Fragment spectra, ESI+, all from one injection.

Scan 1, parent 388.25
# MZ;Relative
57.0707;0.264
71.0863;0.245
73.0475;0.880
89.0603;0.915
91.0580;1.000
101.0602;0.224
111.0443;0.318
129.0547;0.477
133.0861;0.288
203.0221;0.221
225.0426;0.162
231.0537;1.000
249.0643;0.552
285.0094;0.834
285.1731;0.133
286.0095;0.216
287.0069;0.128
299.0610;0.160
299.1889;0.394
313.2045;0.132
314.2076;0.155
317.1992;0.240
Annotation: Small ions: 111.0443 C6H7O2+, 101.0602 C5H9O2+, 89.0603 C4H9O2+, 71.0863 C5H11+, 57.0707 C4H9+. tR 1460 s.

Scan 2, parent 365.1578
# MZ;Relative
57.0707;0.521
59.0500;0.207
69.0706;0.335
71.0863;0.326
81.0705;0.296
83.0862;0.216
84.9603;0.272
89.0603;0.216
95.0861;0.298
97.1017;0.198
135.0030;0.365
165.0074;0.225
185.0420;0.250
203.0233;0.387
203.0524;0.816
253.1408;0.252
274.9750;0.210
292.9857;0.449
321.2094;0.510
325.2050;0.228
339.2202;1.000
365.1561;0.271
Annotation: Small ions: 97.1017 C7H13+, 95.0861 C7H11+, 89.0603 C4H9O2+, 83.0862 C6H11+, 81.0705 C6H9+, 71.0863 C5H11+, 69.0706 C5H9+, 59.0500 C3H7O+. tR 1461 s.

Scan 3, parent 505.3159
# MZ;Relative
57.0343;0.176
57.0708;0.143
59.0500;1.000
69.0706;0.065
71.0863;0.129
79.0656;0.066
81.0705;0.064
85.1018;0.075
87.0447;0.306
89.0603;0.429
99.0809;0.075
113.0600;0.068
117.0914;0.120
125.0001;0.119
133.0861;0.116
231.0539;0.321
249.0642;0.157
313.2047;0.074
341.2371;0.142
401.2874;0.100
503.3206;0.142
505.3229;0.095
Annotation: Small ions: 133.0861 C6H13O3+, 117.0914 C6H13O2+, 113.0600 C6H9O2+, 99.0809 C6H11O+, 89.0603 C4H9O2+, 87.0447 C4H7O2+, 85.1018 C6H13+, 81.0705 C6H9+, 71.0863 C5H11+, 69.0706 C5H9+, 59.0500 C3H7O+, 57.0343 C3H5O+. tR 1461 s.

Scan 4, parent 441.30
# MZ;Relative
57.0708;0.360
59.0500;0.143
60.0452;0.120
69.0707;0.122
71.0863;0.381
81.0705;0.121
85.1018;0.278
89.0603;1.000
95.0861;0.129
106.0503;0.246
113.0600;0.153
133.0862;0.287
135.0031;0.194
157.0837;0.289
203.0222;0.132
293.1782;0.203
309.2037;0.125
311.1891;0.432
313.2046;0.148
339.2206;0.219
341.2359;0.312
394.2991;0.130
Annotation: Small ions: 133.0862 C6H13O3+, 113.0600 C6H9O2+, 106.0503 C3H8NO3+, 95.0861 C7H11+, 89.0603 C4H9O2+, 85.1018 C6H13+, 81.0705 C6H9+, 71.0863 C5H11+, 69.0707 C5H9+, 60.0452 C2H6NO+, 59.0500 C3H7O+. tR 1461 s.

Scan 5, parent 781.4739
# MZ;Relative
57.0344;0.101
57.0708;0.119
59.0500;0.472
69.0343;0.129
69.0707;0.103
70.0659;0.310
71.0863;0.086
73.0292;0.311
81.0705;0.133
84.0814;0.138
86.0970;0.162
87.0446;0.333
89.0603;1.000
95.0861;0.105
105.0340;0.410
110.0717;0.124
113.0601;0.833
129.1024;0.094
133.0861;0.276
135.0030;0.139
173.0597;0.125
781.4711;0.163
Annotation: Small ions: 133.0861 C6H13O3+, 129.1024 C6H13N2O+, 113.0601 C6H9O2+, 110.0717 C5H8N3+, 95.0861 C7H11+, 89.0603 C4H9O2+, 87.0446 C4H7O2+, 86.0970 C5H12N+, 84.0814 C5H10N+, 81.0705 C6H9+, 73.0292 C3H5O2+, 71.0863 C5H11+, 70.0659 C4H8N+, 69.0707 C5H9+, 69.0343 C4H5O+, 59.0500 C3H7O+, 57.0344 C3H5O+. tR 1463 s.

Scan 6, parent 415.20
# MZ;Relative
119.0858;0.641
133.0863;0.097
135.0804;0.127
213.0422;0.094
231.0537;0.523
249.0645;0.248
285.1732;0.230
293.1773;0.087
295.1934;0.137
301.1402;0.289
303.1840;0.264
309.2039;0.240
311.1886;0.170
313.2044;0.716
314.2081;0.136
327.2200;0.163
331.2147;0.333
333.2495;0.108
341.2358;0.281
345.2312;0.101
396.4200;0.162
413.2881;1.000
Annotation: Likely calcium adduct ion: CaC17H33N3O6+. tR 1464 s.

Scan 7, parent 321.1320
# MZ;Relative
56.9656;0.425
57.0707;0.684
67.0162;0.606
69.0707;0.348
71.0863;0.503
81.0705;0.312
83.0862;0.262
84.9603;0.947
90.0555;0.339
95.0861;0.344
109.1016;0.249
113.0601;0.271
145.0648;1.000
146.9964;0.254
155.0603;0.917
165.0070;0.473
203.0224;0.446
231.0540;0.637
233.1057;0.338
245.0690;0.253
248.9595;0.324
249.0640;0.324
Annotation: Small ions: 113.0601 C6H9O2+, 109.1016 C8H13+, 95.0861 C7H11+, 90.0555 C3H8NO2+, 83.0862 C6H11+, 81.0705 C6H9+, 71.0863 C5H11+, 69.0707 C5H9+, 57.0707 C4H9+. tR 1465 s.

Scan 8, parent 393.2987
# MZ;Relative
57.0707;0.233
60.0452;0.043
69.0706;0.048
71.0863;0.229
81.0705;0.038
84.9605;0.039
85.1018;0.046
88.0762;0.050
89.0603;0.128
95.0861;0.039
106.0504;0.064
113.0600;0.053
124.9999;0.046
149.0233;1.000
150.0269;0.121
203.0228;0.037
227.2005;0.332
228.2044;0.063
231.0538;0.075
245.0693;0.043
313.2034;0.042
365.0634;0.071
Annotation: Small ions: 113.0600 C6H9O2+, 106.0504 C3H8NO3+, 89.0603 C4H9O2+, 71.0863 C5H11+, 57.0707 C4H9+. tR 1466 s.

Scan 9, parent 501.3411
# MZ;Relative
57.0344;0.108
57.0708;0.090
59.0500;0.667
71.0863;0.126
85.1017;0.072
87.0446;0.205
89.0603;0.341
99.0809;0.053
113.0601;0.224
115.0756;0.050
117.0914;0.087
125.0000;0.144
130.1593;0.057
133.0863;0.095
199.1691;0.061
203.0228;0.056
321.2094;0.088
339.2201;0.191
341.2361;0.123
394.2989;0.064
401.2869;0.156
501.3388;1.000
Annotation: Small ions: 133.0863 C6H13O3+, 130.1593 C8H20N+, 117.0914 C6H13O2+, 115.0756 C6H11O2+, 113.0601 C6H9O2+, 99.0809 C6H11O+, 89.0603 C4H9O2+, 87.0446 C4H7O2+, 85.1017 C6H13+, 71.0863 C5H11+, 59.0500 C3H7O+. tR 1467 s.

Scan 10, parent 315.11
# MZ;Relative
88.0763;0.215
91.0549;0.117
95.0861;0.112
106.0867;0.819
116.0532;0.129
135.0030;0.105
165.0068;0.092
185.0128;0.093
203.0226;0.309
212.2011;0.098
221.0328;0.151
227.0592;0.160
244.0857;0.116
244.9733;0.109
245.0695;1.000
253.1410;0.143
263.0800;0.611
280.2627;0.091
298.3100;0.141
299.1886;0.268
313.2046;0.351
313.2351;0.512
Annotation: Small ions: 106.0867 C4H12NO2+, 95.0861 C7H11+, 91.0549 C7H7+, 88.0763 C4H10NO+. tR 1468 s.

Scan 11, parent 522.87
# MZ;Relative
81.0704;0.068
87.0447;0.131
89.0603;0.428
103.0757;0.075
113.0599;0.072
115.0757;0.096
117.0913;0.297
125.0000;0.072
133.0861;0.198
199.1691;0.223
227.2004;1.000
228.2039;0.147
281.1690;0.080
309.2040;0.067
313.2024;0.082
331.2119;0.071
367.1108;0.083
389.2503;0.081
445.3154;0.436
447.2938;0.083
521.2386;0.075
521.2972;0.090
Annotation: Small ions: 117.0913 C6H13O2+, 115.0757 C6H11O2+, 113.0599 C6H9O2+, 103.0757 C5H11O2+, 89.0603 C4H9O2+, 87.0447 C4H7O2+, 81.0704 C6H9+. tR 1469 s.

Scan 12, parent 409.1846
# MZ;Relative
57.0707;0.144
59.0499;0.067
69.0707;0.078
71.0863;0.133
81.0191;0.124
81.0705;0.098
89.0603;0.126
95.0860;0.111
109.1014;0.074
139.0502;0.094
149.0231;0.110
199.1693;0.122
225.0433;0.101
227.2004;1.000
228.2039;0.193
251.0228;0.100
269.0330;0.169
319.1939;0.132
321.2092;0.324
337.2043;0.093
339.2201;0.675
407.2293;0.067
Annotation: Small ions: 139.0502 C6H7N2O2+, 109.1014 C8H13+, 95.0860 C7H11+, 89.0603 C4H9O2+, 81.0705 C6H9+, 71.0863 C5H11+, 69.0707 C5H9+, 59.0499 C3H7O+, 57.0707 C4H9+. tR 1471 s.

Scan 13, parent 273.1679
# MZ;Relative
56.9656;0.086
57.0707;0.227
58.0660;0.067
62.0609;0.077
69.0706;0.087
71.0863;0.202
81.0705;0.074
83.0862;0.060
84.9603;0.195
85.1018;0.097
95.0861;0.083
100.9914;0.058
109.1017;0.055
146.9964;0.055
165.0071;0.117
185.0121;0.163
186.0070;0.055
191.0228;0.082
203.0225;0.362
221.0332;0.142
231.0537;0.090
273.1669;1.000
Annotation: Small ions: 109.1017 C8H13+, 95.0861 C7H11+, 85.1018 C6H13+, 83.0862 C6H11+, 81.0705 C6H9+, 71.0863 C5H11+, 69.0706 C5H9+, 62.0609 C2H8NO+, 58.0660 C3H8N+, 57.0707 C4H9+. tR 1472 s.

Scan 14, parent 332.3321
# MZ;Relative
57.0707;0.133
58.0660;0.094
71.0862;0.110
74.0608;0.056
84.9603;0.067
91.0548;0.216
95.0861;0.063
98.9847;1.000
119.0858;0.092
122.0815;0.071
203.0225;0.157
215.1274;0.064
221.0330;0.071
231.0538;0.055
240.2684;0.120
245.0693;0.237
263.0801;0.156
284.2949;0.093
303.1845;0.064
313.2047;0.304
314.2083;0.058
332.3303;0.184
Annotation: Small ions: 122.0815 C4H12NO3+, 119.0858 C9H11+, 95.0861 C7H11+, 91.0548 C7H7+, 74.0608 C3H8NO+, 71.0862 C5H11+, 58.0660 C3H8N+, 57.0707 C4H9+. tR 1474 s.

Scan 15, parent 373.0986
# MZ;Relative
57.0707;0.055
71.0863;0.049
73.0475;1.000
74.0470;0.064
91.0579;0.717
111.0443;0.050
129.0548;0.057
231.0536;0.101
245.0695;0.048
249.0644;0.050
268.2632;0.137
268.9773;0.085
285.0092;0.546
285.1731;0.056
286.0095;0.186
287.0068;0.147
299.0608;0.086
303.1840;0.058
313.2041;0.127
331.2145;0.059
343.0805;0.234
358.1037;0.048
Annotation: Small ions: 129.0548 C6H9O3+, 57.0707 C4H9+. tR 1474 s.

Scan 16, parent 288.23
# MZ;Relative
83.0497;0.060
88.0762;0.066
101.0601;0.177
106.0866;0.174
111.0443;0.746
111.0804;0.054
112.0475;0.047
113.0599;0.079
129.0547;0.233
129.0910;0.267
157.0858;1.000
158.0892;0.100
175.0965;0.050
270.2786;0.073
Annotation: Small ions: 113.0599 C6H9O2+, 106.0866 C4H12NO2+, 101.0601 C5H9O2+, 88.0762 C4H10NO+, 83.0497 C5H7O+. tR 1474 s.

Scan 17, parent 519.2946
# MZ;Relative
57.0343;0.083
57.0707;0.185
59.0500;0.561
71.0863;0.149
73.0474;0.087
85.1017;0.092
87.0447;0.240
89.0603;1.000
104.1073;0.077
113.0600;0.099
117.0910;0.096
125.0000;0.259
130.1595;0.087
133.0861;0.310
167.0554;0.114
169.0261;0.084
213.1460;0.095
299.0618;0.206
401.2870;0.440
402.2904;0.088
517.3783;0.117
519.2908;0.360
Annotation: Small ions: 130.1595 C8H20N+, 113.0600 C6H9O2+, 104.1073 C5H14NO+, 89.0603 C4H9O2+, 87.0447 C4H7O2+, 85.1017 C6H13+, 71.0863 C5H11+, 59.0500 C3H7O+, 57.0343 C3H5O+. tR 1476 s.

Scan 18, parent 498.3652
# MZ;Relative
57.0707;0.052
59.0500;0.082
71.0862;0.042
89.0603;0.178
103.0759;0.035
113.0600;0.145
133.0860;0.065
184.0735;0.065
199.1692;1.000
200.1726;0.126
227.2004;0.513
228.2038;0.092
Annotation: Small ions: 113.0600 C6H9O2+, 89.0603 C4H9O2+, 59.0500 C3H7O+, 57.0707 C4H9+. tR 1477 s.

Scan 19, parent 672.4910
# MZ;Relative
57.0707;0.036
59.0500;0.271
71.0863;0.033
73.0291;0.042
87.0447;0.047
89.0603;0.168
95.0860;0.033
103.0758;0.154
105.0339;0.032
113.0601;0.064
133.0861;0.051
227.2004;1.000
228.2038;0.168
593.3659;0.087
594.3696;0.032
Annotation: Small ions: 133.0861 C6H13O3+, 113.0601 C6H9O2+, 103.0758 C5H11O2+, 89.0603 C4H9O2+, 59.0500 C3H7O+. tR 1478 s.

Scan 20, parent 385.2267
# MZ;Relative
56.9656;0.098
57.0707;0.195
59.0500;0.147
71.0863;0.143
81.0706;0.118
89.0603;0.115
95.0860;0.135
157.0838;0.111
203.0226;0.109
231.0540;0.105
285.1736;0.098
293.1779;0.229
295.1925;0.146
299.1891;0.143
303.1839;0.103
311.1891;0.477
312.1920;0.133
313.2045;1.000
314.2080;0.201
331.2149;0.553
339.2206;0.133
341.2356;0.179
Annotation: Small ions: 95.0860 C7H11+, 89.0603 C4H9O2+, 81.0706 C6H9+, 71.0863 C5H11+, 59.0500 C3H7O+, 57.0707 C4H9+. tR 1478 s.

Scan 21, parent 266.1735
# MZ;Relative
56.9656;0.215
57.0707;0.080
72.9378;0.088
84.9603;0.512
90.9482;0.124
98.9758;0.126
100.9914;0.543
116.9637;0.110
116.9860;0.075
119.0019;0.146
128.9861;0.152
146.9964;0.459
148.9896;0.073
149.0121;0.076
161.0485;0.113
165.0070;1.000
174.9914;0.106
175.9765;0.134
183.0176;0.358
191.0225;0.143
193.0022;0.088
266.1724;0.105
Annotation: Small ions: 57.0707 C4H9+. tR 1479 s.

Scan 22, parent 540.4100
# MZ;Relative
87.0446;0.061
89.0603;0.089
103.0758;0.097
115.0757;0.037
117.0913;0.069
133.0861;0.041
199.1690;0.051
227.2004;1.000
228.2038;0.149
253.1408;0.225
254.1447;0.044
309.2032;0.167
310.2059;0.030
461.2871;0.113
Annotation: Small ions: 117.0913 C6H13O2+, 103.0758 C5H11O2+, 89.0603 C4H9O2+, 87.0446 C4H7O2+. tR 1479 s.

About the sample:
Species: Theonella swinhoei
Mass spectrometer: Q Exactive
Preparation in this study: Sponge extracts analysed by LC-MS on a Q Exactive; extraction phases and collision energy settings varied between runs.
Project: Theonella swinhoei (white chemotype)
